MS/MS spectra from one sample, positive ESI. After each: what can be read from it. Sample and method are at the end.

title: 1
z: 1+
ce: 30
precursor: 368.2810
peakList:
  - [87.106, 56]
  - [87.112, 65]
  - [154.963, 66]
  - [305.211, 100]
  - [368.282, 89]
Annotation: Tentative composition C21H38NO4+. RT 0.6 min.

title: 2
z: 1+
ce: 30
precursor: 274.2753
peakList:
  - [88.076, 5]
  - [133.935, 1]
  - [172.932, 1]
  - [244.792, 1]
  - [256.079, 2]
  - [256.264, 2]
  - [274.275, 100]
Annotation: Ion formula C16H36NO2+; adduct and structure open. Confidence 1.00. RT 1.4 min.
Possible structures (probability): Palmitic acid, CCCCCCCCCCCCCCCC(=O)O as [M+NH4]+: 30%; Lauryldiethanolamine, CCCCCCCCCCCCN(CCO)CCO as [M+H]+: 11%; something else: 59%
Peaks: 88.076 C4H10NO+; 256.264 C16H34NO+ loss of H2O; 274.275 C16H36NO2+ precursor

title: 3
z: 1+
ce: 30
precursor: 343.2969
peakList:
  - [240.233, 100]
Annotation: Ion formula C19H39N2O3+; adduct and structure open. Class: Carboxylic acids and derivatives. This scan alone may not settle the call. Confidence 0.98. RT 0.6 min.
Peaks: 240.233 C15H30NO+

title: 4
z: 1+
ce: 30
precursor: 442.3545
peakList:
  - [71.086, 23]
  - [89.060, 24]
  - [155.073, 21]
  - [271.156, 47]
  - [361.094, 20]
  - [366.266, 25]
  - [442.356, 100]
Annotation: Tentative composition C25H48NO5+. This scan alone may not settle the call. Confidence 0.80. RT 1.6 min.
Peaks: 71.086 C5H11+; 155.073 C11H9N+•; 271.156 C14H23O5+; 442.356 C25H48NO5+ precursor

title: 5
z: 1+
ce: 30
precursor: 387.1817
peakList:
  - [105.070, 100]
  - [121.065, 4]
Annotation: [M+H]+ of C22H26O6; best candidate, uncertain: Cc1ccc(C2OC3COC(c4ccc(C)cc4)OC3C(C(O)CO)O2)cc1. Confidence 0.66. RT 0.6 min.
Possible structures for C22H26O6 [M+H]+ (probability): Cc1ccc(C2OC3COC(c4ccc(C)cc4)OC3C(C(O)CO)O2)cc1: 66%; Cc1ccccc1C1OC2COC(c3ccccc3C)OC2C(C(O)CO)O1: 3%; something else: 31%
Peaks: 105.070 C8H9+; 121.065 C8H9O+

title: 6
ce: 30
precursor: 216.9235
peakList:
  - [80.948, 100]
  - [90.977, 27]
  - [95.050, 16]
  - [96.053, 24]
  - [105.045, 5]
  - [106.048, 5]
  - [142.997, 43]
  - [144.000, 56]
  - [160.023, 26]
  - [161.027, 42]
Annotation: Reads as salt cluster ion (C2O2ClF3Na3+). Confidence 0.97. The spectrum may be mixed. RT 5.4 min.

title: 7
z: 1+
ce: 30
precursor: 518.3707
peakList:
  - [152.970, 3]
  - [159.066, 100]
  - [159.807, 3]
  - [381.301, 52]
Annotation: Tentative composition C27H52NO8+. Confidence 0.51. RT 3.0 min.
Peaks: 159.066 C7H11O4+; 381.301 C23H41O4+

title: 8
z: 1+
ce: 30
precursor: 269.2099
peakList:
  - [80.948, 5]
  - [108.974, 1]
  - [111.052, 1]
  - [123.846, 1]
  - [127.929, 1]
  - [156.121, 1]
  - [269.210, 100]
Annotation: Ion formula C14H30NaO3+; adduct and structure open. Another ion of the same compound would help confirm this. RT 1.3 min.

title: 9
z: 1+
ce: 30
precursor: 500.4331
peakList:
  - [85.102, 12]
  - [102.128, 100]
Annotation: Tentative composition C29H58NO5+. Confidence 0.54. RT 3.2 min.
Peaks: 85.102 C6H13+; 102.128 C6H16N+

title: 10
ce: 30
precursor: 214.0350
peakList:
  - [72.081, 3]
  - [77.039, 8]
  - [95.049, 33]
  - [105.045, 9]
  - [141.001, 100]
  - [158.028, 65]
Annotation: No formula scored well. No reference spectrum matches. The spectrum may be mixed. RT 2.6 min.

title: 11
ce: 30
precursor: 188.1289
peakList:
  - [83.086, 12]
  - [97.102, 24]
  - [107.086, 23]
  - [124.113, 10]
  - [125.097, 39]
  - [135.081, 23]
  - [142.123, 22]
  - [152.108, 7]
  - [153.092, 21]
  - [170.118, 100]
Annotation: [M+H]+ of C9H17NO3; best candidate, uncertain: 9-amino-9-oxononanoic acid, NC(=O)CCCCCCCC(=O)O. Class: Fatty Acyls. Confidence 0.53. RT 0.5 min.
Possible structures for C9H17NO3 [M+H]+ (probability): 9-amino-9-oxononanoic acid, NC(=O)CCCCCCCC(=O)O: 53%; 8-amino-7-oxononanoic acid, CC(N)C(=O)CCCCCC(=O)O: 7%; 8-amino-2-methyl-8-oxooctanoic acid, CC(CCCCCC(N)=O)C(=O)O: 5%; something else: 35%
Peaks: 83.086 C6H11+; 97.102 C7H13+ loss of C2H5NO3; 107.086 C8H11+ loss of CH7NO3; 124.113 C8H14N+ loss of CH2O2 + H2O; 125.097 C8H13O+ loss of CH5NO2; 135.081 C9H11O+ loss of 2 H2O + NH3; 142.123 C8H16NO+ loss of CH2O2; 152.108 C9H14NO+ loss of 2 H2O; 153.092 C9H13O2+ loss of H2O + NH3; 170.118 C9H16NO2+ loss of H2O

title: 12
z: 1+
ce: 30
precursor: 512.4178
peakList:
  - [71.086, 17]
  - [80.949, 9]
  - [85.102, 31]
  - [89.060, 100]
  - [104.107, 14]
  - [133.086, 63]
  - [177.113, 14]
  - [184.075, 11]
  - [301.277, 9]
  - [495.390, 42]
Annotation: [M+NH4]+ of C26H54O8; a weak lead is Dodecylheptaglycol, CCCCCCCCCCCCOCCOCCOCCOCCOCCOCCOCCO or something close to it. Class: Organooxygen compounds. Confidence 0.60. RT 1.9 min.
Possible structures for C26H54O8 [M+NH4]+ (probability): Dodecylheptaglycol, CCCCCCCCCCCCOCCOCCOCCOCCOCCOCCOCCO: 60%; something else: 40%
Peaks: 71.086 C5H11+; 85.102 C6H13+; 89.060 C4H9O2+; 133.086 C6H13O3+; 177.113 C8H17O4+; 495.390 C26H55O8+ loss of NH3

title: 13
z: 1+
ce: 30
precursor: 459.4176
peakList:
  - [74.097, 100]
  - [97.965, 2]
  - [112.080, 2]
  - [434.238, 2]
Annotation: Fragments with one fitting formula: 74.097 C4H12N+. Candidate ion formulas, none certain: C26H55N2O4+, score 0.21. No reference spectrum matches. RT 2.9 min.

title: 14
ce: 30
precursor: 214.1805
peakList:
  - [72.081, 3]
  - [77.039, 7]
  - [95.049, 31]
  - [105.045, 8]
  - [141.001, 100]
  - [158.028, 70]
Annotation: No formula scored well. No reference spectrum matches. The spectrum may be mixed. RT 0.5 min.

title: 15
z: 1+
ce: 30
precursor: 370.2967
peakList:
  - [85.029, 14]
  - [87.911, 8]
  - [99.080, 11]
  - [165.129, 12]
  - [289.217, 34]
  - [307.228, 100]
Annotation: A weak lead: CAR 14:1, C21H40NO4, [M]+. Confidence 0.58. RT 0.9 min.
Peaks: 85.029 C4H5O2+; 99.080 C6H11O+; 289.217 C19H29O2+ loss of C2H11NO2; 307.228 C19H31O3+ loss of C2H9NO

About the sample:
Species: Homo sapiens
Instrument: Thermo Q Exactive Plus Orbitrap
Method: CSH, positive mode
Material: jejunum lumen supernatant
Time: time point 19
Sample: factor: Time point 19
Dataset: Metabolomics Analysis of Time-Series Gastrointestinal Lumen Samples
